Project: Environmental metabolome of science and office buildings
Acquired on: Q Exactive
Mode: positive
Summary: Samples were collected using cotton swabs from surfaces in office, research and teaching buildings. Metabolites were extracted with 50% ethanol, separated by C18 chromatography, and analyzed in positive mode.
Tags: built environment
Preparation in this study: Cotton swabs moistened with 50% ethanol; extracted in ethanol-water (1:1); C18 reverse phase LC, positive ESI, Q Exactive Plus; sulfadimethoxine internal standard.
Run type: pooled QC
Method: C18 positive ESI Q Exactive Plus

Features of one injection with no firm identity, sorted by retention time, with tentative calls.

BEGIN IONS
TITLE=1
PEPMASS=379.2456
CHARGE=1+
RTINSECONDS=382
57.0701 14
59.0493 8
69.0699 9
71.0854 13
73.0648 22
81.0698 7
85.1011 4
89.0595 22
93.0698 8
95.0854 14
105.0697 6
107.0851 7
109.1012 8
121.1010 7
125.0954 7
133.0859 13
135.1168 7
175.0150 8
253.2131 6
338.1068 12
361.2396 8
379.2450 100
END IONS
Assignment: Low-mass fragments fit 135.1168 C10H15+, 133.0859 C6H13O3+, 121.1010 C9H13+, 109.1012 C8H13+, 107.0851 C8H11+, 105.0697 C8H9+, 95.0854 C7H11+, 93.0698 C7H9+, 89.0595 C4H9O2+, 85.1011 C6H13+, 81.0698 C6H9+, 73.0648 C4H9O+, 71.0854 C5H11+, 69.0699 C5H9+, 59.0493 C3H7O+, 57.0701 C4H9+.

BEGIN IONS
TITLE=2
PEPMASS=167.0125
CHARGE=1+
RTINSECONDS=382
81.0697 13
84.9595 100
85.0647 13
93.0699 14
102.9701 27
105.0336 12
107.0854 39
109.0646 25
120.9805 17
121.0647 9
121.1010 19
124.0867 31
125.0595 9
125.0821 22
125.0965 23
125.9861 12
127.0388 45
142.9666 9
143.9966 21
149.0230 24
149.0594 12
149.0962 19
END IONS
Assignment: Likely calcium adduct ion: CaC5H7N2O2+. This scan alone may not settle the call.

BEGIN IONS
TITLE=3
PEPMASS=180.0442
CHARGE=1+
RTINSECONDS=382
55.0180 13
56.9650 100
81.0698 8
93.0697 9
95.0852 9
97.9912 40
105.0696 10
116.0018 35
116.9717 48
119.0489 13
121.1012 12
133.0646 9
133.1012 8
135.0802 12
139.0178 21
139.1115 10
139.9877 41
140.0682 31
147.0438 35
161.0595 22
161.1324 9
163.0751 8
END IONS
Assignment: Low-mass fragments fit 105.0696 C8H9+, 55.0180 C3H3O+.

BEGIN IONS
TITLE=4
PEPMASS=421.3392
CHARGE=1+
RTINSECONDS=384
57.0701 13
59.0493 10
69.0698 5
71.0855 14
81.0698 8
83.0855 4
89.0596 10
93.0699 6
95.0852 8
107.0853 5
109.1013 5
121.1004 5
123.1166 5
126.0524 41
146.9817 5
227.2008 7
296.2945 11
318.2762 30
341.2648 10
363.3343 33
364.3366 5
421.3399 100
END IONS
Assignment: [M+Na]+ of C23H46N2O3; a weak lead is pendecamaine, CCCCCCCCCCCCCCCC(=O)NCCC[N+](C)(C)CC(=O)[O-] or something close to it.
Fragment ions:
57.0701 = C4H9+
59.0493 = C3H7O+
69.0698 = C5H9+
71.0855 = C5H11+
81.0698 = C6H9+
83.0855 = C6H11+
93.0699 = C7H9+
95.0852 = C7H11+
107.0853 = C8H11+
109.1013 = C8H13+
121.1004 = C9H13+
123.1166 = C9H15+
126.0524 = C4H9NNaO2+
227.2008 = C14H27O2+
296.2945 = C19H38NO+
318.2762 = C19H37NNaO+
363.3343 = C21H44N2NaO+ (C2H2O2 lost)
421.3399 = precursor
Candidates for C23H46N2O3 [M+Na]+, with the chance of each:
pendecamaine, CCCCCCCCCCCCCCCC(=O)NCCC[N+](C)(C)CC(=O)[O-]: 0.51
CCCCCCCCC(CCCCCC)C([O-])=NCCC[N+](C)(C)CC(=O)O: 0.07
other: 0.42

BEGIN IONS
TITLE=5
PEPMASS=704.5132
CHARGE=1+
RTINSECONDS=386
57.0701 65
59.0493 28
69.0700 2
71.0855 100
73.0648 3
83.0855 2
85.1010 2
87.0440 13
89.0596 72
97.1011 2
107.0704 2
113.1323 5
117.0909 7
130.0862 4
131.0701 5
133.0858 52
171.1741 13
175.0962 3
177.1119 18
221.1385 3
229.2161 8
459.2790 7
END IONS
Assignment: Ion C34H74NO13+, likely [M+NH4]+ of C34H70O13; structure open. Class: Organooxygen compounds.
Fragment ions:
57.0701 = C4H9+
59.0493 = C3H7O+
71.0855 = C5H11+
87.0440 = C4H7O2+
89.0596 = C4H9O2+
113.1323 = C8H17+
117.0909 = C6H13O2+
131.0701 = C6H11O3+
133.0858 = C6H13O3+
171.1741 = C11H23O+
177.1119 = C8H17O4+
229.2161 = C14H29O2+
459.2790 = C20H43O11+
Candidates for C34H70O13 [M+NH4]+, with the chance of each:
CCCCCCCCOCC(C)OCC(C)OCCOCCOCCOCCOCCOCCOCCOCCOCCOCCO (in silico): 0.21
other: 0.79

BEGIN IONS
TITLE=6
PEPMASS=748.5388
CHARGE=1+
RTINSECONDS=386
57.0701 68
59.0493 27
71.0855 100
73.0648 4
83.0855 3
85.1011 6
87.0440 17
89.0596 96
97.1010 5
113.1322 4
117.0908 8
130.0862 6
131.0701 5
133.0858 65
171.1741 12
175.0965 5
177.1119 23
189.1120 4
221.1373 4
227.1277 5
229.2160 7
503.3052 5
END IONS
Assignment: [M+NH4]+ of C36H74O14; a weak lead is CCCCCCCCCCOCCOCCOCCOCCOCCOCCOCCOCCOCCOCCOCCOCCOCCO or something close to it. Class: Organooxygen compounds.
Fragment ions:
57.0701 = C4H9+
59.0493 = C3H7O+
71.0855 = C5H11+
85.1011 = C6H13+
87.0440 = C4H7O2+
89.0596 = C4H9O2+
97.1010 = C7H13+
113.1322 = C8H17+
117.0908 = C6H13O2+
131.0701 = C6H11O3+
133.0858 = C6H13O3+
171.1741 = C11H23O+
175.0965 = C8H15O4+
177.1119 = C8H17O4+
227.1277 = C12H19O4+
229.2160 = C14H29O2+
503.3052 = C22H47O12+
Candidates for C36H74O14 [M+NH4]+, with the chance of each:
CCCCCCCCCCOCCOCCOCCOCCOCCOCCOCCOCCOCCOCCOCCOCCOCCO: 0.57
other: 0.43

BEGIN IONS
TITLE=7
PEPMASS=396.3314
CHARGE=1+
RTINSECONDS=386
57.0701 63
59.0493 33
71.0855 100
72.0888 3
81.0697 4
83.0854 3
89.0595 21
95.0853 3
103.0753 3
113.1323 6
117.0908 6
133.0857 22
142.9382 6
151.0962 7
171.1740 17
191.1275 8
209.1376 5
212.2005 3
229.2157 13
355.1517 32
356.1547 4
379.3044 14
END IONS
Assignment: Ion C20H46NO6+, likely [M+NH4]+ of C20H42O6; structure open. Class: Organooxygen compounds.
Fragment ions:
57.0701 = C4H9+
59.0493 = C3H7O+
71.0855 = C5H11+
89.0595 = C4H9O2+
113.1323 = C8H17+
117.0908 = C6H13O2+
133.0857 = C6H13O3+
151.0962 = C6H15O4+
171.1740 = C11H23O+
191.1275 = C9H19O4+
209.1376 = C9H21O5+
379.3044 = C20H43O6+ (NH3 lost)
Candidates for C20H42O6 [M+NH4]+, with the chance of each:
CCCCCCCCOCC(C)OCC(C)OCCOCCOCCO (in silico): 0.07
CCCCC(CC)COCC(C)OCC(C)OCCOCCOCCO (in silico): 0.04
other: 0.89

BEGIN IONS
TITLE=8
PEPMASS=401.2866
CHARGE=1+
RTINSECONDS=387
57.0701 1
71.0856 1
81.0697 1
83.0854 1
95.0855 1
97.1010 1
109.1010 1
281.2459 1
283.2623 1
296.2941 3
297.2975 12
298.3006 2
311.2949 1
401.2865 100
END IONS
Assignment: Best ion formula, uncertain: C20H42NaO6+.

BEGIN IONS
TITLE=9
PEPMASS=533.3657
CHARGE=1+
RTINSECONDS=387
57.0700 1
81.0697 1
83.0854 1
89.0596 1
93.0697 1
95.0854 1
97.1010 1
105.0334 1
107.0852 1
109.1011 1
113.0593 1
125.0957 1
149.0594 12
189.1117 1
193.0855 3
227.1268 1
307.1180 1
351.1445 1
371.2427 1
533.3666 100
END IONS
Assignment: Best ion formula, uncertain: C26H54NaO9+. This ion alone may not settle the call.
Fragment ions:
57.0700 = C4H9+
81.0697 = C6H9+
83.0854 = C6H11+
89.0596 = C4H9O2+
93.0697 = C7H9+
95.0854 = C7H11+
97.1010 = C7H13+
105.0334 = C7H5O+
107.0852 = C8H11+
109.1011 = C8H13+
113.0593 = C6H9O2+
125.0957 = C8H13O+
149.0594 = C9H9O2+
189.1117 = C9H17O4+
193.0855 = C11H13O3+
227.1268 = C12H19O4+
533.3666 = precursor

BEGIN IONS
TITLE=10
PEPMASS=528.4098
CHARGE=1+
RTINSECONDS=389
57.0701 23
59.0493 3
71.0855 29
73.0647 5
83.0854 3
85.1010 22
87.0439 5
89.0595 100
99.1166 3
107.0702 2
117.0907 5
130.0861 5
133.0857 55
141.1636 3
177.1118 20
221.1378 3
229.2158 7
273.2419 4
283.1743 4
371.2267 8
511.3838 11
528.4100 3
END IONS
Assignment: [M+NH4]+ of C26H54O9; probably CCCCCCCCCCOCCOCCOCCOCCOCCOCCOCCOCCO or a near isomer.
Fragment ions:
57.0701 = C4H9+
71.0855 = C5H11+
73.0647 = C4H9O+
85.1010 = C6H13+
87.0439 = C4H7O2+
89.0595 = C4H9O2+
117.0907 = C6H13O2+
133.0857 = C6H13O3+
177.1118 = C8H17O4+
229.2158 = C14H29O2+
273.2419 = C16H33O3+
283.1743 = C12H27O7+
371.2267 = C16H35O9+
511.3838 = C26H55O9+ (NH3 lost)
528.4100 = precursor
Candidates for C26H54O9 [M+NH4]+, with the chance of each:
CCCCCCCCCCOCCOCCOCCOCCOCCOCCOCCOCCO: 0.71
other: 0.29

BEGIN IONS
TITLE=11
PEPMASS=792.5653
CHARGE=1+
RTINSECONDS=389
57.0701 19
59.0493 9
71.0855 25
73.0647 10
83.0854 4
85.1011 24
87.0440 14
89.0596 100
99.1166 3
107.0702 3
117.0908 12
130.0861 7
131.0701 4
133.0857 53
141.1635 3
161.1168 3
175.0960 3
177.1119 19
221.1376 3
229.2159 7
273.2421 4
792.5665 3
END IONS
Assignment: [M+NH4]+ of C38H78O15; probably CCCCCCCCCCOCCOCCOCCOCCOCCOCCOCCOCCOCCOCCOCCOCCOCCOCCO or a near isomer.
Fragment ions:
57.0701 = C4H9+
59.0493 = C3H7O+
71.0855 = C5H11+
73.0647 = C4H9O+
85.1011 = C6H13+
87.0440 = C4H7O2+
89.0596 = C4H9O2+
117.0908 = C6H13O2+
131.0701 = C6H11O3+
133.0857 = C6H13O3+
177.1119 = C8H17O4+
229.2159 = C14H29O2+
273.2421 = C16H33O3+
792.5665 = precursor
Candidates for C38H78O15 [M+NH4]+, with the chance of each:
CCCCCCCCCCOCCOCCOCCOCCOCCOCCOCCOCCOCCOCCOCCOCCOCCOCCO: 0.70
other: 0.30

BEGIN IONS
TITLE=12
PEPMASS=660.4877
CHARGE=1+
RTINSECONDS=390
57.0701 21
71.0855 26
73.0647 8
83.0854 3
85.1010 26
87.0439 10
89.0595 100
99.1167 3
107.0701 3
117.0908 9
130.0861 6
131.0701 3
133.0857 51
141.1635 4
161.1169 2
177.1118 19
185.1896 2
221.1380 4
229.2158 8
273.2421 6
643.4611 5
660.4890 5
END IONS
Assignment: [M+NH4]+ of C32H66O12; a weak lead is CCCCCCCCCCOCCOCCOCCOCCOCCOCCOCCOCCOCCOCCOCCO or something close to it. Class: Organooxygen compounds.
Fragment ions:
57.0701 = C4H9+
71.0855 = C5H11+
73.0647 = C4H9O+
85.1010 = C6H13+
87.0439 = C4H7O2+
89.0595 = C4H9O2+
117.0908 = C6H13O2+
133.0857 = C6H13O3+
177.1118 = C8H17O4+
229.2158 = C14H29O2+
273.2421 = C16H33O3+
643.4611 = C32H67O12+ (NH3 lost)
660.4890 = precursor
Candidates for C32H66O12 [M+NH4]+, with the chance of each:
CCCCCCCCCCOCCOCCOCCOCCOCCOCCOCCOCCOCCOCCOCCO: 0.60
other: 0.40

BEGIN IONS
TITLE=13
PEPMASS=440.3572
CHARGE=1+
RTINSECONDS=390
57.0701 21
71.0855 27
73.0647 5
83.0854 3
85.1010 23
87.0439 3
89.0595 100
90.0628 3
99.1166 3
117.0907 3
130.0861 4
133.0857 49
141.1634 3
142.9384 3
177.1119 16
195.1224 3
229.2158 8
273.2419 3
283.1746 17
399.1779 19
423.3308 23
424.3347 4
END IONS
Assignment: [M+NH4]+ of C22H46O7; a weak lead is CCCCCCCCCCOCCOCCOCCOCCOCCOCCO or something close to it. Class: Organooxygen compounds.
Fragment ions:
57.0701 = C4H9+
71.0855 = C5H11+
73.0647 = C4H9O+
85.1010 = C6H13+
89.0595 = C4H9O2+
133.0857 = C6H13O3+
177.1119 = C8H17O4+
229.2158 = C14H29O2+
283.1746 = C12H27O7+
423.3308 = C22H47O7+ (NH3 lost)
Candidates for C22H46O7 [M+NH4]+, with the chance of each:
CCCCCCCCCCOCCOCCOCCOCCOCCOCCO: 0.63
CC(C)CCCCCCCOCCOCCOCCOCCOCCOCCO: 0.06
other: 0.31

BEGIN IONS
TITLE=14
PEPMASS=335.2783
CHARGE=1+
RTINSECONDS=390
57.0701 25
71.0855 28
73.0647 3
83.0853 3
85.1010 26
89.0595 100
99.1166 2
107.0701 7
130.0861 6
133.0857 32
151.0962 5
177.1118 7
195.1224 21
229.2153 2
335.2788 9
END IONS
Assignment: [M+H]+ of C18H38O5; a weak lead is 2-[2-[2-(2-decoxyethoxy)ethoxy]ethoxy]ethanol, CCCCCCCCCCOCCOCCOCCOCCO or something close to it. Class: Organooxygen compounds.
Fragment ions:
57.0701 = C4H9+
71.0855 = C5H11+
85.1010 = C6H13+
107.0701 = C4H11O3+
151.0962 = C6H15O4+
195.1224 = C8H19O5+
335.2788 = precursor
Candidates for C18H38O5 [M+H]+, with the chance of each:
2-[2-[2-(2-decoxyethoxy)ethoxy]ethoxy]ethanol, CCCCCCCCCCOCCOCCOCCOCCO: 0.70
other: 0.30

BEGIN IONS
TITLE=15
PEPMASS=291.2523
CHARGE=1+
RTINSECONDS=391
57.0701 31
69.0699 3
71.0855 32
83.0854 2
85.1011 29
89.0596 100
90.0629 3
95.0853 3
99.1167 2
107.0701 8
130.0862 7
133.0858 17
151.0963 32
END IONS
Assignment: [M+H]+ of C16H34O4; a weak lead is 2-[2-(2-decoxyethoxy)ethoxy]ethanol, CCCCCCCCCCOCCOCCOCCO or something close to it. Class: Organooxygen compounds.
Fragment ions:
57.0701 = C4H9+
71.0855 = C5H11+
85.1011 = C6H13+
107.0701 = C4H11O3+
151.0963 = C6H15O4+
Candidates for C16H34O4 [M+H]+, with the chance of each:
2-[2-(2-decoxyethoxy)ethoxy]ethanol, CCCCCCCCCCOCCOCCOCCO: 0.54
2-[2-(2-decan-2-yloxyethoxy)ethoxy]ethanol, CCCCCCCCC(C)OCCOCCOCCO: 0.04
other: 0.42

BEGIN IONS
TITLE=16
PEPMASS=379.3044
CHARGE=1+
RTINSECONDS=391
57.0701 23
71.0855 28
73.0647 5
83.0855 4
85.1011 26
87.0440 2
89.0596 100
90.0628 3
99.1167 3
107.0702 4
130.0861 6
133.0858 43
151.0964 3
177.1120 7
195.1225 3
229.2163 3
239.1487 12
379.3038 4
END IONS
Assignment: [M+H]+ of C20H42O6; a weak lead is 2-[2-[2-[2-(2-decoxyethoxy)ethoxy]ethoxy]ethoxy]ethanol, CCCCCCCCCCOCCOCCOCCOCCOCCO or something close to it. Class: Organooxygen compounds.
Fragment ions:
57.0701 = C4H9+
71.0855 = C5H11+
73.0647 = C4H9O+
85.1011 = C6H13+
89.0596 = C4H9O2+
133.0858 = C6H13O3+
177.1120 = C8H17O4+
239.1487 = C10H23O6+
379.3038 = precursor
Candidates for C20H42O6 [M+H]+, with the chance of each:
2-[2-[2-[2-(2-decoxyethoxy)ethoxy]ethoxy]ethoxy]ethanol, CCCCCCCCCCOCCOCCOCCOCCOCCO: 0.63
CCCCCCC(C)CCOCCOCCOCCOCCOCCO: 0.03
other: 0.34

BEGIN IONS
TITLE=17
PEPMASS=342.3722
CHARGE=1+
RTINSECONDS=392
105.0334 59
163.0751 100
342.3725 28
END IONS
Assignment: Ion C22H48NO+, likely [M]+ of C22H48NO; structure open. Much of the strong signal is not assigned to this ion.

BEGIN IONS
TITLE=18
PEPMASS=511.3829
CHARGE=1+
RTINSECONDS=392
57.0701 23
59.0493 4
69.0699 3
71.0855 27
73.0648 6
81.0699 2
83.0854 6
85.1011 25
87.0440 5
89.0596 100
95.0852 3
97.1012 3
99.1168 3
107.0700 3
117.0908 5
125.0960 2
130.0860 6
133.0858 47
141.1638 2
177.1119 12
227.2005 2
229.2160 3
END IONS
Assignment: [M+H]+ of C26H54O9; a weak lead is CCCCCCCCCCOCCOCCOCCOCCOCCOCCOCCOCCO or something close to it.
Fragment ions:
57.0701 = C4H9+
71.0855 = C5H11+
73.0648 = C4H9O+
83.0854 = C6H11+
85.1011 = C6H13+
87.0440 = C4H7O2+
89.0596 = C4H9O2+
117.0908 = C6H13O2+
133.0858 = C6H13O3+
177.1119 = C8H17O4+
Candidates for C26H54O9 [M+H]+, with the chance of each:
CCCCCCCCCCOCCOCCOCCOCCOCCOCCOCCOCCO: 0.62
other: 0.38

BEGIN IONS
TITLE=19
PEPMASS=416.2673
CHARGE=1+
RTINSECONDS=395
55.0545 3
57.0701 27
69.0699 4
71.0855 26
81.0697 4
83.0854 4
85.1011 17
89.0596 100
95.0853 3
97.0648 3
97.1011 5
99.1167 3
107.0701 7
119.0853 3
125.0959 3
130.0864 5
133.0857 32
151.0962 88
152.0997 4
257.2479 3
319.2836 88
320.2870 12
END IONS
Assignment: [M+NH4]+ of C18H38O7S; a weak lead is 2-[2-(2-dodecoxyethoxy)ethoxy]ethyl hydrogen sulfate, CCCCCCCCCCCCOCCOCCOCCOS(=O)(=O)O or something close to it. Class: Organic sulfuric acids and derivatives.
Fragment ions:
57.0701 = C4H9+
69.0699 = C5H9+
71.0855 = C5H11+
85.1011 = C6H13+
89.0596 = C4H9O2+
97.1011 = C7H13+
107.0701 = C4H11O3+
133.0857 = C6H13O3+
151.0962 = C6H15O4+
319.2836 = C18H39O4+ (H3NO3S lost)
Candidates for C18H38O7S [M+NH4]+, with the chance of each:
2-[2-(2-dodecoxyethoxy)ethoxy]ethyl hydrogen sulfate, CCCCCCCCCCCCOCCOCCOCCOS(=O)(=O)O: 0.69
other: 0.31

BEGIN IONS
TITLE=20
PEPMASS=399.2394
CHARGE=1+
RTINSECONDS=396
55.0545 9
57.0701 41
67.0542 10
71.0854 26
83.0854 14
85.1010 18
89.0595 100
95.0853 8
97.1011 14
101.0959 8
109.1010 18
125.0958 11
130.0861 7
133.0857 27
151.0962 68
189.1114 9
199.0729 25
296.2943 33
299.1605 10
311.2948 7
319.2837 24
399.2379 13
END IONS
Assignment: Best ion formula, uncertain: C18H39O7S+.
Fragment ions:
55.0545 = C4H7+
57.0701 = C4H9+
67.0542 = C5H7+
71.0854 = C5H11+
83.0854 = C6H11+
85.1010 = C6H13+
89.0595 = C4H9O2+
95.0853 = C7H11+
97.1011 = C7H13+
101.0959 = C6H13O+
109.1010 = C8H13+
125.0958 = C8H13O+
133.0857 = C6H13O3+
151.0962 = C6H15O4+
189.1114 = C9H17O4+
319.2837 = C18H39O4+ (SO3 lost)
399.2379 = precursor
Candidates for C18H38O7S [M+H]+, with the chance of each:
2-[2-(2-dodecoxyethoxy)ethoxy]ethyl hydrogen sulfate, CCCCCCCCCCCCOCCOCCOCCOS(=O)(=O)O: 0.43
other: 0.57

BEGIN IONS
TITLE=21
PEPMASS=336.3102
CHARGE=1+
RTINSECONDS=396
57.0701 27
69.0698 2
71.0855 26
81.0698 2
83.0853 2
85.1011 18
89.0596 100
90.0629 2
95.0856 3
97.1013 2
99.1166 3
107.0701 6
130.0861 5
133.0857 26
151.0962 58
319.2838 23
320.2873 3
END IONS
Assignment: [M+NH4]+ of C18H38O4; probably Triethylene Glycol Monododecyl Ether, CCCCCCCCCCCCOCCOCCOCCO or a near isomer. Class: Organooxygen compounds.
Fragment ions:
57.0701 = C4H9+
71.0855 = C5H11+
85.1011 = C6H13+
107.0701 = C4H11O3+
151.0962 = C6H15O4+
319.2838 = C18H39O4+ (NH3 lost)
Candidates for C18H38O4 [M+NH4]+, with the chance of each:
Triethylene Glycol Monododecyl Ether, CCCCCCCCCCCCOCCOCCOCCO: 0.79
2-[2-[2-(10-methylundecoxy)ethoxy]ethoxy]ethanol, CC(C)CCCCCCCCCOCCOCCOCCO: 0.03
other: 0.18

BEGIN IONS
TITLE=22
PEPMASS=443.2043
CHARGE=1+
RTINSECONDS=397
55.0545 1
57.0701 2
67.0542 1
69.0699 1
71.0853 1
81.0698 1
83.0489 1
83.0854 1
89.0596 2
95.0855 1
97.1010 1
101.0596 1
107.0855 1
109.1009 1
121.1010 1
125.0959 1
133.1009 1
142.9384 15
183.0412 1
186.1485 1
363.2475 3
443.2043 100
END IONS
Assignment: Mass differences fit SO3 to 363.2475. Low-mass fragments fit 125.0959 C8H13O+, 107.0855 C8H11+, 97.1010 C7H13+, 95.0855 C7H11+, 89.0596 C4H9O2+, 83.0854 C6H11+, 81.0698 C6H9+, 71.0853 C5H11+, 69.0699 C5H9+, 57.0701 C4H9+.
